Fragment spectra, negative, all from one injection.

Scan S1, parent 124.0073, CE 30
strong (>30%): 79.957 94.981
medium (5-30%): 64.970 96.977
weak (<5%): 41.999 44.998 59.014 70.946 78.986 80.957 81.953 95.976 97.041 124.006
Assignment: Tentatively Taurine, NCCS(=O)(=O)O (C2H7NO3S, [M-H]-). Likely class: Organic sulfonic acids and derivatives. Retention 101 s.
Ranked candidates for C2H7NO3S [M-H]-: Taurine, NCCS(=O)(=O)O (0.55) | none of these (0.45)
Fragment ions: 94.981 = CH3O3S- (loss of CH3N) | 64.970 = HO2S- (loss of C2H5NO) | 59.014 = C2H3O2- (loss of H3NOS) | 44.998 = CHO2- (loss of CH5NOS)

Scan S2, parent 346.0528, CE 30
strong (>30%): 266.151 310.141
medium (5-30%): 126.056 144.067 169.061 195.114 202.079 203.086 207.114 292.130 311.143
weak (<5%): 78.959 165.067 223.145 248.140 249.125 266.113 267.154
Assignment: Low-mass fragments fit 144.067 C6H10NO3-, 126.056 C6H8NO2-. Retention 104 s.

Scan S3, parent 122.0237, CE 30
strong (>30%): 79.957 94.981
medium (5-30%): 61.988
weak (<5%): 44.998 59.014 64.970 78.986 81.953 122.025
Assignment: Reads as inorganic or metal-containing ion. Retention 106 s.

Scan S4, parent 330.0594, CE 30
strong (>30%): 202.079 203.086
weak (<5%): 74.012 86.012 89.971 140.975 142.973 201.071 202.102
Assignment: Reads as inorganic or metal-containing ion. This scan alone may not settle the call. Retention 109 s.

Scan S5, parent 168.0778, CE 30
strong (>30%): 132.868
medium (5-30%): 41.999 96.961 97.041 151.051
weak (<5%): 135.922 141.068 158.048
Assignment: C7H10N3O2-; most likely C7H11N3O2 as [M-H]-. No structure assigned. Much of the strong signal is not assigned to this ion. Retention 110 s.

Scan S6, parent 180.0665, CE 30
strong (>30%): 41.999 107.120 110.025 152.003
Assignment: C9H10NO3-; most likely C9H11NO3 as [M-H]-. No structure assigned. Retention 110 s.
Ranked candidates for C9H11NO3 [M-H]-: Adrenalone, CNCC(=O)c1ccc(O)c(O)c1 (0.10) | none of these (0.90)
Fragment ions: 110.025 = C5H4NO2- (loss of C4H6O) | 41.999 = CNO- (loss of C8H10O2)

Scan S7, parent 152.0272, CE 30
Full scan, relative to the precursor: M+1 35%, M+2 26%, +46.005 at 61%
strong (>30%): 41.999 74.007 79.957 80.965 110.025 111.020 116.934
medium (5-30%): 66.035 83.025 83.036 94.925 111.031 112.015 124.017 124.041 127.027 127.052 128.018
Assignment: Low-mass fragments fit 66.035 C4H4N-. Retention 111 s.

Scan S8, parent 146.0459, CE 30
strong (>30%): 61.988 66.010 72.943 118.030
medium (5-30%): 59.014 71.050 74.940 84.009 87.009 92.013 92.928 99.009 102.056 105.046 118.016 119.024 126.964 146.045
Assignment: The ion is C5H8NO4-. Retention 116 s.

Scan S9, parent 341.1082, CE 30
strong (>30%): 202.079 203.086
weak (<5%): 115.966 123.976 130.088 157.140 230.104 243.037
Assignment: Ranked ion formulas (unconfirmed): C17H17N4O2S- 0.17. Retention 116 s.

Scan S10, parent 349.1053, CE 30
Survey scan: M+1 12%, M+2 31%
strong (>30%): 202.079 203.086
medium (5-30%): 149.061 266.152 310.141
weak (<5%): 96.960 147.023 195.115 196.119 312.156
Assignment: Ranked ion formulas (unconfirmed): C17H21N2O2S2- 0.15. Retention 117 s.

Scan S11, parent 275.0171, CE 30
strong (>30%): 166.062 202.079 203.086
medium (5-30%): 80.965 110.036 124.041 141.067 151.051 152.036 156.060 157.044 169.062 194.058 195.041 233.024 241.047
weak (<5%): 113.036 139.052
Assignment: Low-mass fragments fit 110.036 C4H4N3O-. Retention 117 s.

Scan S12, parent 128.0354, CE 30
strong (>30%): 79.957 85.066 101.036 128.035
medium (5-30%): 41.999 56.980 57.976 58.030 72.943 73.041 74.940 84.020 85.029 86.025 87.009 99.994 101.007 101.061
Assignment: The ion is C5H6NO3-. The spectrum may be mixed. Retention 118 s.

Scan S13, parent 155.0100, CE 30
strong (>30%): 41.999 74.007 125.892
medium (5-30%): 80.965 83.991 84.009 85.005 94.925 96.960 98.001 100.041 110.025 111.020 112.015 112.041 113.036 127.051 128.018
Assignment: C5H3N2O4-; most likely C5H4N2O4 as [M-H]-. No structure assigned. Much of the strong signal is not assigned to this ion. Retention 124 s.

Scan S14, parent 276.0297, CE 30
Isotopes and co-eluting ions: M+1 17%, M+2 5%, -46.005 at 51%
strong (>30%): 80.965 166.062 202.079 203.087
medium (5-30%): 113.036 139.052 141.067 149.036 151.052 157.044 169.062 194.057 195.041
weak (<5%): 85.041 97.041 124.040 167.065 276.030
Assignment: Ion formula probably C8H10N3O6S-. Retention 125 s.
Fragment ions: 276.030 = C8H10N3O6S- precursor | 195.041 = C8H7N2O4- (loss of H3NO2S) | 194.057 = C8H8N3O3- (loss of H2O3S) | 169.062 = C7H9N2O3- (loss of CHNO3S) | 166.062 = C7H8N3O2- (loss of CH2O4S) | 157.044 = C6H9N2OS- (loss of C2HNO5) | 151.052 = C7H7N2O2- (loss of CH3NO4S) | 149.036 = C7H5N2O2- (loss of CH5NO4S) | 141.067 = C6H9N2O2- (loss of C2HNO4S) | 139.052 = C6H7N2O2- (loss of C2H3NO4S) | 124.040 = C6H6NO2- (loss of C2H4N2O4S) | 113.036 = C4H5N2O2- (loss of C4H5NO4S) | 85.041 = C3H5N2O- (loss of C5H5NO5S) | 80.965 = HO3S- (loss of C8H9N3O3)

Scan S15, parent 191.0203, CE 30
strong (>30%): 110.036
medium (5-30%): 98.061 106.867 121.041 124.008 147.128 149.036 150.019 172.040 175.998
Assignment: Low-mass fragments fit 110.036 C4H4N3O-. Retention 125 s.

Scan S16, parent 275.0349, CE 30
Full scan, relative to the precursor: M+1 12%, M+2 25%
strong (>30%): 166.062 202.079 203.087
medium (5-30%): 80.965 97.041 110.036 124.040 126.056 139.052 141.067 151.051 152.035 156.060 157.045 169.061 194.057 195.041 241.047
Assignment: Low-mass fragments fit 169.061 C7H9N2O3-, 141.067 C6H9N2O2-, 139.052 C6H7N2O2-, 126.056 C6H8NO2-, 124.040 C6H6NO2-, 110.036 C4H4N3O-, 97.041 C4H5N2O-. Retention 126 s.

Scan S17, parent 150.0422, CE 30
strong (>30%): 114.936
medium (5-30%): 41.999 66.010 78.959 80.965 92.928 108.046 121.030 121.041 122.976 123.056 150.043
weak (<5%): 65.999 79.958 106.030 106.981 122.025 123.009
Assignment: Ion formula probably C5H4N5O-. The call may need more than this one scan. Much of the strong signal is not assigned to this ion. Retention 129 s.

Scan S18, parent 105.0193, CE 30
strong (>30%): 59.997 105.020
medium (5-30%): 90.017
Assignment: The ion is C3H5O4-. This scan alone may not settle the call. Much of the strong signal is not assigned to this ion. Retention 129 s.

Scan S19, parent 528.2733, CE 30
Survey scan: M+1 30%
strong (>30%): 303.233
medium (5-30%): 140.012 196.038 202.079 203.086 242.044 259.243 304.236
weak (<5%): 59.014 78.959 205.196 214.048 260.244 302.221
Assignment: C26H43NO8P-; most likely C26H44NO8P as [M-H]-. No structure assigned. Likely class: Glycerophospholipids. Retention 131 s.
Ranked candidates for C26H44NO8P [M-H]-: CCCCCC=CCC=CCC=CCC=CCCCC(=O)OC(COC=O)COP(=O)(O)OCCN (in silico) (0.12) | CCCCCC=CCC=CCC=CCC=CCCCC(=O)OCC(COP(=O)(O)OCCN)OC=O (in silico) (0.06) | none of these (0.82)
Fragment ions: 303.233 = C20H31O2- | 259.243 = C19H31- | 242.044 = C6H13NO7P- | 196.038 = C5H11NO5P- | 140.012 = C2H7NO4P- | 78.959 = O3P-

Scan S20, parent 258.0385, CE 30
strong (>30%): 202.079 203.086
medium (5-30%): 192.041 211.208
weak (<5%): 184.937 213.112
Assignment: Ion formula probably C7H13ClNO7-. This ion alone may not settle the call. Much of the strong signal is not assigned to this ion. Retention 131 s.

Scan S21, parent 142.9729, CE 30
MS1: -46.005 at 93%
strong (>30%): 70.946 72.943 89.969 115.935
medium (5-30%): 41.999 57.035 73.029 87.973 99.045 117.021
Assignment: Reads as inorganic or metal-containing ion. Retention 132 s.

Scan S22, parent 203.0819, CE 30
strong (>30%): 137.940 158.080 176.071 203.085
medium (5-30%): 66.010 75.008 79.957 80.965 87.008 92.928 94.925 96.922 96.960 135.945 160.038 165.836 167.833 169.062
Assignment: Mass differences fit HCN to 176.071. The spectrum may be mixed. Retention 132 s.

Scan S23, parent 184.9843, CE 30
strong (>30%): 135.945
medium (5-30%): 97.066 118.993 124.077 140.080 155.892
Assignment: Unknown. Retention 134 s.

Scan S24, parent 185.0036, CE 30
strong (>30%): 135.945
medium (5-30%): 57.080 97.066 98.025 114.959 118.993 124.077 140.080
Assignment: Low-mass fragments fit 98.025 C4H4NO2-. Retention 135 s.

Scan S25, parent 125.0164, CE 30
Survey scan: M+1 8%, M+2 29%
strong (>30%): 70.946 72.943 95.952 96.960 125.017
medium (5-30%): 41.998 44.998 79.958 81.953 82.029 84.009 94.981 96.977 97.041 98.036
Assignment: Reads as inorganic or metal-containing ion. Retention 136 s.

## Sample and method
Mass spectrometer: Thermo Orbitrap Exploris 120
Run type: pooled QC
Sample: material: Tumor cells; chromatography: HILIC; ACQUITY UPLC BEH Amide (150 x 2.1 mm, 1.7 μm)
Data set: Comparative Untargeted Metabolomics of TIGAR-Knockout and Control HT29 CL.16E Cells
